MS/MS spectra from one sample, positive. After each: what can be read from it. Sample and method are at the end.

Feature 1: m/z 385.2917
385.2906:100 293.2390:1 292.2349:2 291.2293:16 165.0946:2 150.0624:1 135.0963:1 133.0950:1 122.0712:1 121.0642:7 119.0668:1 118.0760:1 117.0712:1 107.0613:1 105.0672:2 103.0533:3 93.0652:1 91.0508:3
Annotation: Ion formula C20H42NaO5+; adduct and structure open. This ion alone may not settle the call. RT 27.5 min.

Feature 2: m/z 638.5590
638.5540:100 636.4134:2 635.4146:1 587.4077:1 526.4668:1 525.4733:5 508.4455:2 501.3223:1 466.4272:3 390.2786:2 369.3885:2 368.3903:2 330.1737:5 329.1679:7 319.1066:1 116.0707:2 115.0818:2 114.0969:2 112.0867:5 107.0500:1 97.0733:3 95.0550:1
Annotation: Ion formula probably C36H72N5O4+. This scan alone may not settle the call. RT 27.6 min.

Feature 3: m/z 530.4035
514.3843:10 513.3726:47[C29H53O7+] 455.3415:8 437.3219:14[C26H45O5+] 387.2283:12 369.2216:6 359.2084:12[C18H31O7+] 357.2802:7 332.2510:8 331.2607:25 312.1798:9 311.1845:62 293.1734:16 292.2405:18 291.2289:100[C19H31O2+] 287.2356:10[C20H31O+] 273.2173:7[C19H29O+] 133.0919:6 121.0657:9[C8H9O+] 119.0804:7 118.0781:7 105.0701:12[C8H9+]
Annotation: Ion formula probably C29H56NO7+. RT 27.7 min.

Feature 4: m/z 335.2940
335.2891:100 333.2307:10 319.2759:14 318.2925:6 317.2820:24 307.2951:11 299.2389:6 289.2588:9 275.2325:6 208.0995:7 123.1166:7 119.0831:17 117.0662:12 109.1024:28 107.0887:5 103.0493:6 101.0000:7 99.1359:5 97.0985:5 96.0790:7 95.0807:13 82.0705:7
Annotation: Tentatively the lipid FA 22:3 (C22H38O2, [M+H]+). RT 27.8 min.

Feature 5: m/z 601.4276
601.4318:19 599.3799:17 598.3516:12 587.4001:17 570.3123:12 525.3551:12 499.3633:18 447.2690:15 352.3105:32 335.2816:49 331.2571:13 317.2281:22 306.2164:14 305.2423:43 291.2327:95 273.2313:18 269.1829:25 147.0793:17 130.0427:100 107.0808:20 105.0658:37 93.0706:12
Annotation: By mass alone: 93.0706 C7H9+. RT 28.0 min.

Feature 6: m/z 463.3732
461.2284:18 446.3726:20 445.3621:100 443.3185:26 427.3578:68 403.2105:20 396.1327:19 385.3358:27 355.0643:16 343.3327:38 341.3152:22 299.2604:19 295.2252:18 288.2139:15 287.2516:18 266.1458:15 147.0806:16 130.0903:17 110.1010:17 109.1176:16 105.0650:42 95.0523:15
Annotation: Losses from the precursor: H2O to 445.3621. RT 28.1 min.

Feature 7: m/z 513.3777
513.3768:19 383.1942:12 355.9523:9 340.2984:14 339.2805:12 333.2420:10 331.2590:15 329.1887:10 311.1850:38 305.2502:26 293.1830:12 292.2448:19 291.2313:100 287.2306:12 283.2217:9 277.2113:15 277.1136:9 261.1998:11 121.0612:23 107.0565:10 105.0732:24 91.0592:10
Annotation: Ion formula probably C29H53O7+. This ion alone may not settle the call. RT 28.2 min.

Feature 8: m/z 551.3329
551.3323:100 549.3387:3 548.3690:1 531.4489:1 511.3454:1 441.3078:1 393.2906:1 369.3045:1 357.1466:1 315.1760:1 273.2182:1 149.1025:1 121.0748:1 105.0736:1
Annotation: Ion formula probably C29H52KO7+. This ion alone may not settle the call. RT 28.3 min.

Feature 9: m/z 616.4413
616.4415:29[C33H62NO9+ precursor] 602.4299:29 601.4286:100 583.4167:8 526.3760:19 525.3751:74[C30H53O7+] 467.3361:12[C27H47O6+] 415.2518:12 400.2428:14 399.2364:93[C21H35O7+] 379.2809:7[C23H39O4+] 335.2552:23[C21H35O3+] 317.2463:9[C21H33O2+] 313.2010:16[C17H29O5+] 292.2311:10 291.2307:73[C19H31O2+] 147.0798:7[C10H11O+] 135.0795:11[C9H11O+] 133.0840:11 131.0694:12[C6H11O3+] 121.0623:33[C8H9O+] 105.0673:9
Annotation: Ion formula probably C33H62NO9+. RT 28.3 min.

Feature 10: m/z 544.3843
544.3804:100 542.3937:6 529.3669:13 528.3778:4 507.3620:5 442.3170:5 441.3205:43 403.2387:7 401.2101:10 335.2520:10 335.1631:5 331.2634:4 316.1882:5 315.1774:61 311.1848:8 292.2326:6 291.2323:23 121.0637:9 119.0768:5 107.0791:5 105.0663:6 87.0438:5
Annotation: By mass alone: 107.0791 C3H11N2O2+, 87.0438 C4H7O2+. RT 28.3 min.

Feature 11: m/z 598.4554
596.5703:8 596.3608:42 595.3654:25 583.4186:9 582.4338:11 581.4247:38[C30H61O10+] 533.3322:7 454.2258:6 415.3126:7 401.1893:6 393.1981:7 387.3175:8 359.2166:11 355.3197:6 317.2643:7[C18H37O4+] 313.2482:12[C22H33O+] 299.2614:23 283.2675:6 256.2397:26 255.2278:100[C16H31O2+] 133.0912:11 130.1611:14
Annotation: Ion formula C30H64NO10+; adduct and structure open. This scan alone may not settle the call. RT 28.5 min.

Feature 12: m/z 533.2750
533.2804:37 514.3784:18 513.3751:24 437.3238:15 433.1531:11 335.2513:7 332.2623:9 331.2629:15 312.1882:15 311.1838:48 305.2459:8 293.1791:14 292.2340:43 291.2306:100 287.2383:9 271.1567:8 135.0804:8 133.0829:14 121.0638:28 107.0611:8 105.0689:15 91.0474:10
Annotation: Ion formula probably C35H37N2O3+. This scan alone may not settle the call. RT 28.5 min.

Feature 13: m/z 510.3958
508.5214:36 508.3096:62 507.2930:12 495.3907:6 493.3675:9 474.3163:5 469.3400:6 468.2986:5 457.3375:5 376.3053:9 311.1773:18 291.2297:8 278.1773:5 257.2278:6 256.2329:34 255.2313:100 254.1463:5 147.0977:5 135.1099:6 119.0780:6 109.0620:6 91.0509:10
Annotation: Ion formula probably C26H56NO8+. This scan alone may not settle the call. RT 28.7 min.

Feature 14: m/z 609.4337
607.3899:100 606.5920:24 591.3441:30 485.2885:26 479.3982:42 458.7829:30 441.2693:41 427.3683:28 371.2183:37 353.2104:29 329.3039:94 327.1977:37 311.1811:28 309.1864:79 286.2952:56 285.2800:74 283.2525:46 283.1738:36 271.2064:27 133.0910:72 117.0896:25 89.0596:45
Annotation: By mass alone: 89.0596 C4H9O2+. RT 28.8 min.

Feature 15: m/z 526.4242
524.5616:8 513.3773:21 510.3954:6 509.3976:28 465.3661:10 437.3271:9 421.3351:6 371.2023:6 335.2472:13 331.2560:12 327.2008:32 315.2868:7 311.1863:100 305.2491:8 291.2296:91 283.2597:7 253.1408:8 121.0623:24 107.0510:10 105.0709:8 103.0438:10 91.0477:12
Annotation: Ranked ion formulas (unconfirmed): C29H56N3O5+ 0.24. Losses from the precursor: NH3 to 509.3976. RT 29.0 min.

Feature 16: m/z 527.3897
525.5809:6 513.3775:36[C29H53O7+] 437.3188:12 417.2253:6 387.2364:14[C20H35O7+] 335.2492:7 327.1969:9 321.2323:9 311.1860:97[C17H27O5+] 305.2448:9[C20H33O2+] 293.1694:6 291.2295:100[C19H31O2+] 270.2746:11 267.1402:6[C11H23O7+] 135.0766:20 121.0656:15[C8H9O+] 119.0821:8 117.0676:8[C9H9+] 109.1015:6[C8H13+] 107.0597:6 105.0634:25 91.0527:8[C7H7+]
Annotation: Ion formula probably C30H55O7+. This ion alone may not settle the call. RT 29.2 min.

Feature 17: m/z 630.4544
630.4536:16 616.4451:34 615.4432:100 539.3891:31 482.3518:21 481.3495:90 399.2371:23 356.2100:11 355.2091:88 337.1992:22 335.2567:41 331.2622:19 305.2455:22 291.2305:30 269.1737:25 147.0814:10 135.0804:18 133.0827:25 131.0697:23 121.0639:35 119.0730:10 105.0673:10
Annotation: Ranked ion formulas (unconfirmed): C41H60NO4+ 0.17. Losses from the precursor: C3H9NO2 to 539.3891. RT 29.3 min.

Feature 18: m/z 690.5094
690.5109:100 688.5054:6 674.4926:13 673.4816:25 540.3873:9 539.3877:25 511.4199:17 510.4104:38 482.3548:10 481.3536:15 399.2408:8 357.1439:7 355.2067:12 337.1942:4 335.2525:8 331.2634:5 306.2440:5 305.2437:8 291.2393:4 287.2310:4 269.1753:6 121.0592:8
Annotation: Ranked ion formulas (unconfirmed): C36H72N3O7S+ 0.18. Losses from the precursor: NH3 to 673.4816. RT 29.3 min.

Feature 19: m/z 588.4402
588.4447:36[C32H62NO8+ precursor] 572.4227:22 571.4207:58[C32H59O8+] 495.3656:14[C29H51O6+] 438.3309:12 437.3252:42 355.2125:15 331.2620:33 312.1884:22 311.1857:100[C17H27O5+] 305.2479:10[C20H33O2+] 293.1752:25[C17H25O4+] 292.2350:20 291.2308:91[C19H31O2+] 287.2359:13[C20H31O+] 147.0828:11 135.0826:14 133.0846:25 131.0731:13 121.0637:34[C8H9O+] 107.0542:14 105.0678:15[C8H9+]
Annotation: Ion C32H62NO8+, likely [M+NH4]+ of C32H58O8; structure open. RT 29.4 min.

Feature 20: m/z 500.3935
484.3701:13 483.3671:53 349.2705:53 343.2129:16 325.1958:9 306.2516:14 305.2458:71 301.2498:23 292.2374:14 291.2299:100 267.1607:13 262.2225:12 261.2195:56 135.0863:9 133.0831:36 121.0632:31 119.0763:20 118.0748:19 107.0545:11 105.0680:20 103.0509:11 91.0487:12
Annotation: Ion formula probably C28H54NO6+. Much of the strong signal is not assigned to this ion. RT 29.4 min.

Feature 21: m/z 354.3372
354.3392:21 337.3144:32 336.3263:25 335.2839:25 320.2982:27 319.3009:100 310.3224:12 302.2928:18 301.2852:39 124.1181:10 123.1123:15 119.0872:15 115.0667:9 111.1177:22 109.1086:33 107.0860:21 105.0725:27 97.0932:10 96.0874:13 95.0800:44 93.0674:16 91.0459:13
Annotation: Ion formula probably C22H44NO2+. RT 29.8 min.

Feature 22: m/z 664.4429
664.4393:100[C37H62NO9+ precursor] 662.4611:2 661.4797:1 648.4073:1[C36H58NO9+] 647.4188:2[C37H59O9+] 521.2618:2 403.2281:1[C20H35O8+] 336.2657:1[C24H34N+] 335.2510:3 317.2458:1[C21H33O2+] 295.1581:3 292.2379:2 291.2293:3[C19H31O2+] 164.0829:1 163.0764:9[C10H11O2+] 135.1125:1 121.0622:3 119.0839:1[C9H11+] 117.0726:1 103.0513:1 92.0538:1 91.0492:9
Annotation: Ion formula probably C37H62NO9+. RT 30.0 min.

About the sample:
Source: Bacteria (unidentified marine isolate)
Acquired on: micrOTOF-Q II
Study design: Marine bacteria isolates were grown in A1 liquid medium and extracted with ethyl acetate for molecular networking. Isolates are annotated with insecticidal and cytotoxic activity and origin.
Insecticidal activity class: C
Method: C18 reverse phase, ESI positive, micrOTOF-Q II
Medium: A1 liquid medium
Extract: ethyl acetate
Material: bacterial culture extract
Data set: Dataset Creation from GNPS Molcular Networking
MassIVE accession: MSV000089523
